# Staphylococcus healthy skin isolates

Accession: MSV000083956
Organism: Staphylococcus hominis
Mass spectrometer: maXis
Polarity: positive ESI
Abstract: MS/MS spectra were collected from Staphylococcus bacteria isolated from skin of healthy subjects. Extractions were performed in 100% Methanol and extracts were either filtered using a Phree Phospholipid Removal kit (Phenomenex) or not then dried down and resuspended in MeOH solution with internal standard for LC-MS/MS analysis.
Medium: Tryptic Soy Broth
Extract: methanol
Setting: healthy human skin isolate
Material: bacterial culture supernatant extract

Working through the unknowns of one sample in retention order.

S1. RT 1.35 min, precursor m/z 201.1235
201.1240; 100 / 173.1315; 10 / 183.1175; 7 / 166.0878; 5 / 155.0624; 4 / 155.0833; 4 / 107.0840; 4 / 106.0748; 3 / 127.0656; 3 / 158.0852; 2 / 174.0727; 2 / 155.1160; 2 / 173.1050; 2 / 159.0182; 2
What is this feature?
The ion is C9H17N2O3+. A better scan would help confirm this.

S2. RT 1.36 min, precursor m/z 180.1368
86.0948; 100 [C5H12N+ loss of C6H6O] / 147.1153; 37 / 102.0900; 32 [C5H12NO+ loss of C6H6] / 180.1367; 19 [precursor] / 164.1264; 17 / 84.0750; 15 / 129.1017; 14 / 162.0851; 14 / 103.9472; 13 / 119.0530; 11 / 87.0075; 6
Identity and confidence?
Tentative composition C11H18NO+. A better scan would help confirm this. Confidence 0.72.

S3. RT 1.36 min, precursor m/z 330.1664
120.0647; 100 [C4H10NO3+] / 217.1176; 71 [C9H17N2O4+] / 213.1576; 33 [C11H21N2O2+] / 314.1786; 32 / 183.1116; 31 [C9H15N2O2+] / 227.1702; 30 / 330.1665; 29 [precursor] / 215.1339; 27 / 215.1023; 26 [C9H15N2O4+] / 201.0894; 25 / 185.1116; 24 / 312.1559; 22 [C14H22N3O5+ loss of H2O] / 86.0971; 20 [C5H12N+] / 185.1651; 20 [C10H21N2O+]
Identity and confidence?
Tentative composition C14H24N3O6+. A better scan would help confirm this. Confidence 0.71.

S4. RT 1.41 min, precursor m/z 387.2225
203.1018; 100 [C8H15N2O4+] / 187.1055; 20 [C8H15N2O3+] / 387.2271; 16 / 385.2238; 14 / 204.1037; 10 / 173.0896; 9 / 243.1398; 8 / 116.0726; 8 / 185.0944; 7 / 205.1020; 6 / 274.1073; 6 / 228.1373; 6 [C15H18NO+] / 211.1091; 6 / 284.1987; 5 [C14H26N3O3+]
Identity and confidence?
Likely formula C17H30N4O6 ([M+H]+, ion C17H31N4O6+). Likely class: Polypeptides. A better scan would help confirm this. Confidence 0.85.

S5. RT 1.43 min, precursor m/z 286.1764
286.1751; 100 [precursor] / 116.0700; 80 [C5H10NO2+] / 155.0860; 32 [C12H11+] / 229.1515; 30 / 171.1128; 27 [C8H15N2O2+] / 86.0969; 25 [C5H12N+] / 195.1128; 21 [C10H15N2O2+ loss of C3H9NO2] / 129.1050; 20 / 127.0856; 19 [C6H11N2O+] / 211.1104; 18 / 213.0959; 18 / 230.1125; 18 [C9H16N3O4+ loss of C4H8] / 110.0758; 17 / 183.1469; 16 [C10H19N2O+]
Identity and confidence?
Likely formula C13H23N3O4 ([M+H]+, ion C13H24N3O4+). A better scan would help confirm this. Confidence 0.85.

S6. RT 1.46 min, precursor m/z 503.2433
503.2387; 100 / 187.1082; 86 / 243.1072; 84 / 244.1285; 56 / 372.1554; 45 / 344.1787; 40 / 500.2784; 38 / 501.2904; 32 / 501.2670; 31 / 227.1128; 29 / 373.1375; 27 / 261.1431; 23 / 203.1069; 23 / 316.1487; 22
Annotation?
No annotation.

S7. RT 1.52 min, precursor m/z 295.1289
295.1276; 100 [precursor] / 166.0862; 91 [C9H12NO2+ from *NC(Cc1ccccc1)C(=O)O] / 120.0799; 33 [C8H10N+ phenylalanine immonium] / 187.1074; 28 [C8H15N2O3+] / 86.0979; 22 [C5H12N+] / 293.1619; 17 / 136.0760; 13 [C8H10NO+] / 247.1173; 11 / 278.1011; 9 [C14H16NO5+ loss of NH3] / 186.0916; 9 [C12H12NO+] / 167.0925; 8 / 227.1082; 8 / 129.0652; 8 [C5H9N2O2+] / 182.0830; 8
Best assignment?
Likely Glutamylphenylalanine, NC(CCC(=O)NC(Cc1ccccc1)C(=O)O)C(=O)O (C14H18N2O5, [M+H]+). Likely class: Carboxylic acids and derivatives. Confidence 0.78.
Ranked candidates for C14H18N2O5 [M+H]+: Glutamylphenylalanine, NC(CCC(=O)NC(Cc1ccccc1)C(=O)O)C(=O)O (0.78); CC(=O)NC(CO)C(=O)NC(Cc1ccccc1)C(=O)O (0.03); something else (0.19)

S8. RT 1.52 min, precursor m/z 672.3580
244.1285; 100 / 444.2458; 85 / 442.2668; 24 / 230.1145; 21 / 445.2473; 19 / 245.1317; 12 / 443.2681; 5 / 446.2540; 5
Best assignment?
Likely formula C29H49N7O11 ([M+H]+, ion C29H50N7O11+). Confidence 0.73.

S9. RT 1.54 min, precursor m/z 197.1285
197.1296; 100 [precursor] / 120.0815; 32 [C8H10N+ loss of C2H7NO2] / 169.1305; 7 / 103.0557; 5 [C8H7+ loss of C2H10N2O2] / 94.0642; 4 [C6H8N+] / 166.0846; 4 [C9H12NO2+ loss of CH5N] / 110.0729; 3 / 115.0882; 3 [C5H11N2O+ loss of C5H6O] / 124.1092; 3 / 152.1001; 3 / 129.0996; 3 / 169.1627; 3 / 154.0788; 3 / 120.0562; 3
Identity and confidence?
The ion is C10H17N2O2+. A better scan would help confirm this. Confidence 0.90.
Ranked candidates for C10H16N2O2 [M+H]+: N-(2-oxoazepan-3-yl)but-2-enamide, CC=CC(=O)NC1CCCCNC1=O (0.13); something else (0.87)

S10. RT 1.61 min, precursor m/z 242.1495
225.1237; 100 [C11H17N2O3+ loss of NH3] / 242.1491; 52 [precursor] / 197.1289; 41 [C10H17N2O2+ loss of CH3NO] / 226.1243; 16 / 198.1310; 7 / 215.1385; 6 [C10H19N2O3+ loss of HCN] / 225.0712; 5 / 129.0600; 5
Annotation?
Tentatively CC(C)CC1NC(=O)C(CCC(N)=O)NC1=O or a related isomer (C11H19N3O3, [M+H]+). Confidence 0.70.
Ranked candidates for C11H19N3O3 [M+H]+: CC(C)CC1NC(=O)C(CCC(N)=O)NC1=O (0.70); something else (0.30)

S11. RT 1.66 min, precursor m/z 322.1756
247.1420; 100 [C14H19N2O2+ loss of C2H5NO2] / 322.1774; 73 [precursor] / 219.1499; 70 [C13H19N2O+] / 120.0812; 52 [C8H10N+] / 223.1068; 49 [C11H15N2O3+ loss of C5H9NO] / 248.1511; 24 / 220.1534; 10 / 185.1626; 7 [C10H21N2O+] / 130.0499; 7 [C5H8NO3+] / 178.0805; 7 [C5H12N3O4+] / 224.1071; 7 [C15H14NO+ loss of CH10N2O3] / 244.1585; 6 / 215.1331; 6 / 201.1199; 6
Best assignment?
Likely Val-Phe-Gly, CC(C)C(N)C(=O)NC(Cc1ccccc1)C(=O)NCC(=O)O or a close isomer (C16H23N3O4, [M+H]+). Likely class: Polypeptides. Confidence 0.73.
Ranked candidates for C16H23N3O4 [M+H]+: Val-Phe-Gly, CC(C)C(N)C(=O)NC(Cc1ccccc1)C(=O)NCC(=O)O (0.73); something else (0.27)

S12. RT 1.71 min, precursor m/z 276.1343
259.1078; 100 [C14H15N2O3+ loss of NH3] / 231.1121; 50 [C13H15N2O2+ loss of CH3NO] / 276.1338; 37 [precursor] / 120.0803; 20 [C8H10N+] / 260.1101; 13 / 186.0960; 10 / 110.0709; 6 [C5H8N3+] / 188.0732; 6 / 245.0897; 4 [C13H13N2O3+ loss of CH5N]
Best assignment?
Tentatively Cyclo(S-Phe-S-Gln), NC(=O)CCC1NC(=O)C(Cc2ccccc2)NC1=O or a related isomer (C14H17N3O3, [M+H]+). Confidence 0.62.
Ranked candidates for C14H17N3O3 [M+H]+: Cyclo(S-Phe-S-Gln), NC(=O)CCC1NC(=O)C(Cc2ccccc2)NC1=O (0.62); something else (0.38)

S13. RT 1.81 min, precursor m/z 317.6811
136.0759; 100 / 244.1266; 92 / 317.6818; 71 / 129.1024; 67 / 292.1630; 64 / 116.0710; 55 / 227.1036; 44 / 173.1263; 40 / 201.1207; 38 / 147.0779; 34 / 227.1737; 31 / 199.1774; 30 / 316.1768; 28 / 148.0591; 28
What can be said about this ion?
Fragments with one fitting formula: 116.0710 C5H10NO2+.

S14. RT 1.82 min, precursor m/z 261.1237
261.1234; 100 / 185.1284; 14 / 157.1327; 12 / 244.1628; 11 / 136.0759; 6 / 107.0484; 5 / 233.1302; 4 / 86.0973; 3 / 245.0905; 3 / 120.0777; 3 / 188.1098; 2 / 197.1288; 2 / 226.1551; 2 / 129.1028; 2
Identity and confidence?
The ion is C14H17N2O3+.

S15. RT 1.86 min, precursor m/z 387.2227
229.1550; 100 [C11H21N2O3+] / 187.1073; 44 [C8H15N2O3+] / 233.1501; 26 [C10H21N2O4+] / 270.1815; 22 [C13H24N3O3+] / 387.2203; 19 [precursor] / 215.1391; 16 [C10H19N2O3+] / 272.1602; 16 [C12H22N3O4+] / 230.1558; 15 / 173.0921; 13 [C7H13N2O3+] / 116.0710; 12 [C5H10NO2+] / 129.1011; 11 [C6H13N2O+] / 244.1268; 6 [C10H18N3O4+] / 86.0978; 5 [C5H12N+] / 110.0718; 5 [C5H8N3+]
Which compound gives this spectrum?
Likely formula C17H30N4O6 ([M+H]+, ion C17H31N4O6+). Confidence 0.84.

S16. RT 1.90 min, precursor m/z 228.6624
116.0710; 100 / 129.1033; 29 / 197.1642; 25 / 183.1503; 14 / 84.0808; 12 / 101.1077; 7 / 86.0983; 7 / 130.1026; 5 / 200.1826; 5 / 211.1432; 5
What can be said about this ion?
Unknown.

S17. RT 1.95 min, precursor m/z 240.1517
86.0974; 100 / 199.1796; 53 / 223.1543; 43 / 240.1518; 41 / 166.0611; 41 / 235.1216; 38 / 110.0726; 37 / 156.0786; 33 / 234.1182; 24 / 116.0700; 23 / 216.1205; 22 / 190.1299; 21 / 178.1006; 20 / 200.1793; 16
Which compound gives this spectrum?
Fragments with one fitting formula: 86.0974 C5H12N+. Often a marker: 86.0974 (leucine or isoleucine immonium); isomers are possible.

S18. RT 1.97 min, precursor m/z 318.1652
173.1286; 100 [C8H17N2O2+] / 201.1238; 95 [C9H17N2O3+] / 318.1644; 66 [precursor] / 244.1659; 59 [C11H22N3O3+ loss of C2H2O3] / 300.1728; 51 / 286.1670; 40 / 255.1126; 28 / 227.1167; 26 / 116.0721; 19 [C5H10NO2+] / 199.1446; 17 [C10H19N2O2+] / 181.0977; 14 [C9H13N2O2+] / 147.1115; 12 [C6H15N2O2+] / 245.1668; 11 / 171.1477; 11 [C9H19N2O+]
Best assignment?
Likely formula C13H23N3O6 ([M+H]+, ion C13H24N3O6+). Confidence 0.87.

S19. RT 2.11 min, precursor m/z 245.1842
245.1846; 100 [precursor] / 86.0959; 29 [C5H12N+] / 226.1269; 8 / 132.1034; 6 [C6H14NO2+] / 130.0511; 5 [C5H8NO3+] / 226.1011; 5 / 243.1323; 4 / 120.0785; 4 / 198.1319; 4 / 197.1317; 3 / 217.1337; 3 / 84.0754; 3 / 227.1192; 3 / 201.1204; 3
Best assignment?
Tentative composition C12H25N2O3+. Likely class: Carboxylic acids and derivatives. Confidence 0.81.
Ranked candidates for C12H24N2O3 [M+H]+: Leucylleucine, CC(C)CC(N)C(=O)NC(CC(C)C)C(=O)O (0.07); H-Leu-Ile-OH, CCC(C)C(NC(=O)C(N)CC(C)C)C(=O)O (0.05); something else (0.88)

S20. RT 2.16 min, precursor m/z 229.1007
229.0992; 100 [precursor] / 181.0982; 62 [C9H13N2O2+ loss of CH4S] / 182.0994; 12 / 125.0708; 12 [C6H9N2O+] / 212.0429; 9 / 129.1023; 5 [C6H13N2O+ loss of C4H4OS] / 186.0602; 4 [C8H12NO2S+ loss of C2H5N] / 147.1069; 3 / 224.1704; 3 / 215.1325; 3
Which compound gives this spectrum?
Tentative composition C10H17N2O2S+. Confidence 0.68.
Ranked candidates for C10H16N2O2S [M+H]+: cyclo(methionylpropyl), CSCCC1NC(=O)C2CCCN2C1=O (0.30); something else (0.70)

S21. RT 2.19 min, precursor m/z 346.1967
215.1013; 100 [C9H15N2O4+] / 187.1073; 79 [C8H15N2O3+] / 247.1289; 36 [C10H19N2O5+ loss of C5H9NO] / 346.1960; 32 [precursor] / 229.1198; 15 [C10H17N2O4+] / 216.0997; 12 / 169.0963; 10 [C8H13N2O2+] / 110.0681; 9 / 120.0817; 9 [C8H10N+] / 328.1864; 8 [C15H26N3O5+ loss of H2O] / 132.0998; 8 [C6H14NO2+] / 201.1211; 8 [C9H17N2O3+] / 169.1300; 8 / 102.0522; 8
Annotation?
Likely formula C15H27N3O6 ([M+H]+, ion C15H28N3O6+). Confidence 0.77.

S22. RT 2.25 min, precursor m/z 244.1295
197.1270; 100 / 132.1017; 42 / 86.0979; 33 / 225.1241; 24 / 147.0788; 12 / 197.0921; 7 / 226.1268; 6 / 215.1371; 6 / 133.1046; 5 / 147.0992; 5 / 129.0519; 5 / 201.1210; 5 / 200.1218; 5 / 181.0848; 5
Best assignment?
The ion is C10H18N3O4+.

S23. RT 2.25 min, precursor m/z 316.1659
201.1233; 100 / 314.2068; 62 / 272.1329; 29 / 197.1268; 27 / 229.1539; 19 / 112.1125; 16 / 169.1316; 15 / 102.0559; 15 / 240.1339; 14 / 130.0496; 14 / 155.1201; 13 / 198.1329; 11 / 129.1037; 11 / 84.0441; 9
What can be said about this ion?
Fragments with one fitting formula: 129.1037 C6H13N2O+, 112.1125 C7H14N+, 102.0559 C4H8NO2+.

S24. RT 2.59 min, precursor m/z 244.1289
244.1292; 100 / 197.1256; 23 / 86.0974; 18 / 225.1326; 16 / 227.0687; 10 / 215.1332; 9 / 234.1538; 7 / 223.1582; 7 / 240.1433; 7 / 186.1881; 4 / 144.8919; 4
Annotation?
Tentative composition C10H18N3O4+. A better scan would help confirm this.

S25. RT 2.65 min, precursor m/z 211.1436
211.1432; 100 [precursor] / 183.1510; 10 [C10H19N2O+ loss of CO] / 194.1153; 3 [C11H16NO2+ loss of NH3] / 98.0623; 3 / 166.1258; 2 / 108.0747; 2
What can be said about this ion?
Likely formula C11H18N2O2 ([M+H]+, ion C11H19N2O2+). Confidence 0.78.
Ranked candidates for C11H18N2O2 [M+H]+: Cyclo(proline-leucine), CC(C)CC1NC(=O)C2CCCN2C1=O (0.30); CC1CC(N)C(=O)N2C(C=O)CCC2C1 (0.03); something else (0.67)

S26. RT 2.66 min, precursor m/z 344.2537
213.1600; 100 [C11H21N2O2+] / 227.1758; 55 [C12H23N2O2+] / 185.1649; 52 [C10H21N2O+] / 229.1560; 42 / 344.2543; 35 [precursor] / 342.2393; 28 / 116.0734; 21 / 199.1800; 18 [C11H23N2O+] / 228.1777; 13 / 245.1867; 12 [C12H25N2O3+ loss of C5H9NO] / 231.1621; 12 / 183.1445; 10 / 116.0547; 10 / 227.1483; 10
Which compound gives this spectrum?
Likely formula C17H33N3O4 ([M+H]+, ion C17H34N3O4+). A better scan would help confirm this. Confidence 0.90.

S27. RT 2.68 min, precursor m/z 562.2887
229.1541; 100 [C11H21N2O3+] / 562.2892; 33 [precursor] / 286.1751; 24 / 230.1586; 12 / 360.1963; 10 / 185.0925; 7 [C8H13N2O3+] / 183.1495; 6 [C10H19N2O+] / 203.0998; 6 / 245.1100; 6 / 217.1201; 4 / 316.1327; 4 [C13H22N3O4S+]
Which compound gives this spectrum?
Likely formula C24H43N5O8S ([M+H]+, ion C24H44N5O8S+). Confidence 0.84.

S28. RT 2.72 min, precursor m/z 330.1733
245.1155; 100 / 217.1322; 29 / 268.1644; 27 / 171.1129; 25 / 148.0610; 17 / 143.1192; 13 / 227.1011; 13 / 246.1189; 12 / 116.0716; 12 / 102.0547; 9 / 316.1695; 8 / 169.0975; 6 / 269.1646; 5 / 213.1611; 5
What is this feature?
Fragments with one fitting formula: 116.0716 C5H10NO2+, 102.0547 C4H8NO2+.

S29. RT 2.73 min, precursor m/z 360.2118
229.1204; 100 / 201.1227; 95 [C9H17N2O3+] / 360.2106; 94 [precursor] / 358.2126; 59 / 225.1228; 53 [C11H17N2O3+] / 169.1338; 40 [C9H17N2O+] / 116.0692; 36 [C5H10NO2+] / 197.1272; 29 [C10H17N2O2+] / 185.1665; 28 [C10H21N2O+] / 342.2017; 25 [C16H28N3O5+ loss of H2O] / 296.1943; 23 [C15H26N3O3+ loss of CH2O2 + H2O] / 324.1911; 21 [C16H26N3O4+ loss of 2 H2O] / 213.1544; 21 / 314.2100; 18 [C15H28N3O4+ loss of CH2O2]
Identity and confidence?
Tentative composition C16H30N3O6+. Confidence 0.88.
